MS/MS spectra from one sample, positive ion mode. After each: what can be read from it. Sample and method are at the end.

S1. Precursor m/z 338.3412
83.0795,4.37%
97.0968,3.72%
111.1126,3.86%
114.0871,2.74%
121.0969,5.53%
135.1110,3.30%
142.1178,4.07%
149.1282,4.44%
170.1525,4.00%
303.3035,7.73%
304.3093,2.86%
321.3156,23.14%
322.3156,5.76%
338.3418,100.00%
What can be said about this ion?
Composition C22H44NO+; not identified further. A better scan would help confirm this. Retention 5.9 min.

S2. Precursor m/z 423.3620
109.0959,6.99%
121.0970,10.75%
147.1134,5.18%
189.1615,6.26% C14H21+
193.1574,5.36% C13H21O+
205.1927,8.20% C15H25+
217.1929,10.96% C16H25+
219.1726,21.34% C15H23O+
245.2237,5.28% C18H29+
259.2039,5.88% C18H27O+
327.2673,58.74% C23H35O+
328.2710,9.74%
339.2693,18.09% C24H35O+
423.3619,100.00% C30H47O+ precursor
Best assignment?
Ion C30H47O+, likely [M+H]+ of C30H46O; structure open. Confidence 0.85. Retention 6.0 min.

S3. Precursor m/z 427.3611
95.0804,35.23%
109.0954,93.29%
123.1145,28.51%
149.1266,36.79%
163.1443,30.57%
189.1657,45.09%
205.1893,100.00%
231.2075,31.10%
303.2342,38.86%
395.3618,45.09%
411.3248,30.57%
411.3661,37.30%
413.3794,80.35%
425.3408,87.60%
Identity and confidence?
Best ion formula, uncertain: C29H47O2+. A better scan would help confirm this. Retention 5.7 min.

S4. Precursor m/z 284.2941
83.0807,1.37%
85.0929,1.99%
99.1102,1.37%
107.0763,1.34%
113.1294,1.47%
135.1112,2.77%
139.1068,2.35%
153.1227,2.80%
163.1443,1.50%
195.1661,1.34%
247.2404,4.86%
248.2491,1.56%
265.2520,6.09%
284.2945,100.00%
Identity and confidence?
Best ion formula, uncertain: C18H38NO+. Retention 5.5 min.

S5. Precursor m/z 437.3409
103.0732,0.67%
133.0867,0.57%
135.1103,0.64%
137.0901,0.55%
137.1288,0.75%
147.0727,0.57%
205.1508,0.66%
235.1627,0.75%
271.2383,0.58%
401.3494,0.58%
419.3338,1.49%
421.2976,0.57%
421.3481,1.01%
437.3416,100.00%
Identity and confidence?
Best ion formula, uncertain: C30H45O2+. A better scan would help confirm this. Retention 5.7 min.

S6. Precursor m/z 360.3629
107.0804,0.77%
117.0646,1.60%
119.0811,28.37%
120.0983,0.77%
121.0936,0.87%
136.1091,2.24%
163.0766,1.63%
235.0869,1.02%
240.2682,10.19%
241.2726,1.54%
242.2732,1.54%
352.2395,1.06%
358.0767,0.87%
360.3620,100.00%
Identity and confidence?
Composition C25H46N+; not identified further. A better scan would help confirm this. Retention 5.9 min.

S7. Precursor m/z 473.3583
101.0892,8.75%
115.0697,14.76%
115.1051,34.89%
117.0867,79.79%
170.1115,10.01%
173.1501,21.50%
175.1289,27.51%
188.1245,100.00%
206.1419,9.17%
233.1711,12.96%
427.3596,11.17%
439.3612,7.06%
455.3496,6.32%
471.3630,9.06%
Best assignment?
Composition C30H49O4+; not identified further. A better scan would help confirm this. Much of the strong signal is not assigned to this ion. Retention 5.7 min.

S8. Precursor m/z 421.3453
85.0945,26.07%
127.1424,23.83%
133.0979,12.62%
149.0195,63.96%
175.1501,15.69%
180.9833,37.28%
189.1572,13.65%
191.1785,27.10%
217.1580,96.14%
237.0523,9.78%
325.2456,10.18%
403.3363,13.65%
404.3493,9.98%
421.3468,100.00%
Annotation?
Best ion formula, uncertain: C30H45O+. A better scan would help confirm this. Retention 6.2 min.

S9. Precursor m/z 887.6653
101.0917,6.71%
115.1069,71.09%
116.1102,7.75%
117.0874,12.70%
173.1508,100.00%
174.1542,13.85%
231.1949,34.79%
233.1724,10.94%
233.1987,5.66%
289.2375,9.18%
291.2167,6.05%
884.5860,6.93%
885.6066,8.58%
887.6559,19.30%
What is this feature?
Best ion formula, uncertain: C46H95O15+. A better scan would help confirm this. Much of the strong signal is not assigned to this ion. Retention 5.6 min.

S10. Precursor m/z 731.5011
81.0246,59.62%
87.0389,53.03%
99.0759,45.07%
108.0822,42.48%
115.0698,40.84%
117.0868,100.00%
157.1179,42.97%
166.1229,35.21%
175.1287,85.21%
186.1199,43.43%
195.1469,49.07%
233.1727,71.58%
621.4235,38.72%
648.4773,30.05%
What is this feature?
Best ion formula, uncertain: C41H73NaO7P+. This ion alone may not settle the call. Much of the strong signal is not assigned to this ion. Retention 6.1 min.

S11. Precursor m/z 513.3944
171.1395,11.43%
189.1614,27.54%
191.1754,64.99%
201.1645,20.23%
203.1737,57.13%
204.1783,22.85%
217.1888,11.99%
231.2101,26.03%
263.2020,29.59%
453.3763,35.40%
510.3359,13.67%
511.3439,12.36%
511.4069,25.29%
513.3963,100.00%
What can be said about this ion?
Composition C33H53O4+; not identified further. Retention 5.7 min.

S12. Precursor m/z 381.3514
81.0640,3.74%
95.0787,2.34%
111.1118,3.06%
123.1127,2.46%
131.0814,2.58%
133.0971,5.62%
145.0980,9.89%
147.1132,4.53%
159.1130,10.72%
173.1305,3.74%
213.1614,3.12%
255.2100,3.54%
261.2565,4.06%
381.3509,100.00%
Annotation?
Composition C28H45+; not identified further. Retention 5.8 min.

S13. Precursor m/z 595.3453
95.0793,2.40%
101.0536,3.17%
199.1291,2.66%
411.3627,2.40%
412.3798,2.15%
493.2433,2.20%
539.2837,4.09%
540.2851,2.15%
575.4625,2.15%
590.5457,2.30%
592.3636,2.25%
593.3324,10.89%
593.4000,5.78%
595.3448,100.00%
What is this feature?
Best ion formula, uncertain: C30H52NaO10+. This ion alone may not settle the call. Retention 5.6 min.

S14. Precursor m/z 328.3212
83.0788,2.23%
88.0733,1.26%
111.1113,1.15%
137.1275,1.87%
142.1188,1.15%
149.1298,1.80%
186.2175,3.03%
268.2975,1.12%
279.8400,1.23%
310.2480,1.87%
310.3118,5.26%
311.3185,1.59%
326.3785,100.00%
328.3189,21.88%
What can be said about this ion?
Best ion formula, uncertain: C20H42NO2+. Much of the strong signal is not assigned to this ion. Retention 5.6 min.

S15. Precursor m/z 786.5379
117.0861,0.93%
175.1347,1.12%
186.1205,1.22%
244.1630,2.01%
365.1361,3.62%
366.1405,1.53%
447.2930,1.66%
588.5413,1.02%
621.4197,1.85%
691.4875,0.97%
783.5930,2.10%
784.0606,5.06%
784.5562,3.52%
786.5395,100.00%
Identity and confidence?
Best ion formula, uncertain: C46H77NO7P+. This ion alone may not settle the call. Retention 6.2 min.

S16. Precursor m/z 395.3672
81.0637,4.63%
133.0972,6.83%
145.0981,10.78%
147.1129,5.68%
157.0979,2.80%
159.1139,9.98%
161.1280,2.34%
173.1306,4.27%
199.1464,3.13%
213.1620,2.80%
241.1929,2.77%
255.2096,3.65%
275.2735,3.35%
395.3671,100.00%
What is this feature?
Composition C29H47+; not identified further. A better scan would help confirm this. Retention 6.0 min.

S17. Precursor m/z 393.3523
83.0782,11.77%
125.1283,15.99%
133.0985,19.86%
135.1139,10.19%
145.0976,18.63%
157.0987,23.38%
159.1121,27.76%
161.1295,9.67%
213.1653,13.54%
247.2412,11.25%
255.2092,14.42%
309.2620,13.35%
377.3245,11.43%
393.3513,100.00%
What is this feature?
Composition C29H45+; not identified further. A better scan would help confirm this. Much of the strong signal is not assigned to this ion. Retention 5.7 min.

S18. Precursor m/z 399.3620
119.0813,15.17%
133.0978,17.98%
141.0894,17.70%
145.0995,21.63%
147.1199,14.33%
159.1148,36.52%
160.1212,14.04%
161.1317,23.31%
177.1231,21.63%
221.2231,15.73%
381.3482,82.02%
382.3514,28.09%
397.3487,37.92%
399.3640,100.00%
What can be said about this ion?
Best ion formula, uncertain: C28H47O+. Retention 5.8 min.

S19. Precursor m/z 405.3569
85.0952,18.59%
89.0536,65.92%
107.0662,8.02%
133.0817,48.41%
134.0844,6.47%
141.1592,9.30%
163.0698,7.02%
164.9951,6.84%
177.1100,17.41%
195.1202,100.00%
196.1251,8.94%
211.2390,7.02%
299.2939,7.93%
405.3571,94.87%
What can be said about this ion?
Ion C23H49O5+, likely [M+H]+ of C23H48O5; structure open. Retention 5.5 min.

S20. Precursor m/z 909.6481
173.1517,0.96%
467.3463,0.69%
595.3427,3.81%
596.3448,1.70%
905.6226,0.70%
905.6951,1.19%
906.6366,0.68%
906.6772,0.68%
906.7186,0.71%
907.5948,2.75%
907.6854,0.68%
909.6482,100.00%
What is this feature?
Best ion formula, uncertain: C46H94NaO15+. This ion alone may not settle the call. Retention 5.6 min.

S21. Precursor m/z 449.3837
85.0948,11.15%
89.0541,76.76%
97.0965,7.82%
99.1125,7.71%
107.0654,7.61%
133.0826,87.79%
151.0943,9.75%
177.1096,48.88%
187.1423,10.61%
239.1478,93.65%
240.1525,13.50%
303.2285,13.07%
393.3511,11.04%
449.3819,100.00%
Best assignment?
Best ion formula, uncertain: C25H53O6+. A better scan would help confirm this. Retention 5.5 min.

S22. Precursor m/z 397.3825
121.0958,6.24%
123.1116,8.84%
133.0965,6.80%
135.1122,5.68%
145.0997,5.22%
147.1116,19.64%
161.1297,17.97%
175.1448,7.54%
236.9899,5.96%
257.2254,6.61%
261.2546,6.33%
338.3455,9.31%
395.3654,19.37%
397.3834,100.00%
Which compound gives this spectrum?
Best ion formula, uncertain: C29H49+. Retention 5.9 min.

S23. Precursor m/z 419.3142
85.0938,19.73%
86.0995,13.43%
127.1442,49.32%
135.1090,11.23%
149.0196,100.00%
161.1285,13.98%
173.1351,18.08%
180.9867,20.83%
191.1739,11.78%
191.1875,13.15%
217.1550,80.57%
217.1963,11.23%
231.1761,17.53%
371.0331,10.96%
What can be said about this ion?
Best ion formula, uncertain: C26H43O4+. Much of the strong signal is not assigned to this ion. Retention 6.2 min.

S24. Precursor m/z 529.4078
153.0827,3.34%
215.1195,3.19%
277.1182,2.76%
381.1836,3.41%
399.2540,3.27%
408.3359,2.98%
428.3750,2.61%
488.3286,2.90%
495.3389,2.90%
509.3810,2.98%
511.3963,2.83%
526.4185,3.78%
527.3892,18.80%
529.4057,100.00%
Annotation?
Composition C28H58NaO7+; not identified further. This ion alone may not settle the call. Retention 5.7 min.

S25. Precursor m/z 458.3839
76.0699,1.36%
83.0823,1.31%
86.0525,1.18%
188.1257,100.00% C9H18NO3+
189.1289,10.17%
190.1258,1.66%
206.1375,21.35% C9H20NO4+
207.1410,1.77%
215.1760,1.20%
328.3299,1.42%
423.3695,1.31%
455.3659,4.10%
456.3567,2.68%
458.3827,39.67% C26H52NO5+ precursor
Annotation?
Best ion formula, uncertain: C26H52NO5+. A better scan would help confirm this. Confidence 0.70. Retention 5.6 min.

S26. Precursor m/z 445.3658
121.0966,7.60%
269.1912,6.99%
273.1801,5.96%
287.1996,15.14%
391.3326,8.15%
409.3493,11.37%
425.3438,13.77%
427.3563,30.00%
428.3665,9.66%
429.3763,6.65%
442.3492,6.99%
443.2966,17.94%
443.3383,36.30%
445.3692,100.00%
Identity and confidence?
Best ion formula, uncertain: C29H49O3+. Retention 5.7 min.

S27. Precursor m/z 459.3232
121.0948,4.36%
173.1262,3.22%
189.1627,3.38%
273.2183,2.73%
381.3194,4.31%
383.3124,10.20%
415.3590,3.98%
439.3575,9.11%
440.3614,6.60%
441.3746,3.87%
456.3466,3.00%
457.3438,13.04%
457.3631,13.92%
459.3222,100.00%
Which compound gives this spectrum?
Best ion formula, uncertain: C30H44NaO2+. This ion alone may not settle the call. Retention 5.7 min.

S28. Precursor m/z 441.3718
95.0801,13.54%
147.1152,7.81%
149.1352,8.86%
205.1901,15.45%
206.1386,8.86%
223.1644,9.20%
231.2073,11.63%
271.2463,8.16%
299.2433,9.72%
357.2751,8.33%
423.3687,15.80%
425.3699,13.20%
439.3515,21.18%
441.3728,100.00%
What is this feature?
Best ion formula, uncertain: C30H49O2+. Retention 6.0 min.

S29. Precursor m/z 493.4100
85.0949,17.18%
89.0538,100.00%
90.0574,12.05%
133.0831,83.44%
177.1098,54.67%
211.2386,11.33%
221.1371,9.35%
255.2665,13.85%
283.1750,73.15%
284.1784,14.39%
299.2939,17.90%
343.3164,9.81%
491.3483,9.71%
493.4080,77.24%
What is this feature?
Best ion formula, uncertain: C27H57O7+. Retention 5.5 min.

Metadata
Source: Homo sapiens
Acquired on: maXis
Clinical group: healthy
Material: skin
Title: DrugMetabolism
Repository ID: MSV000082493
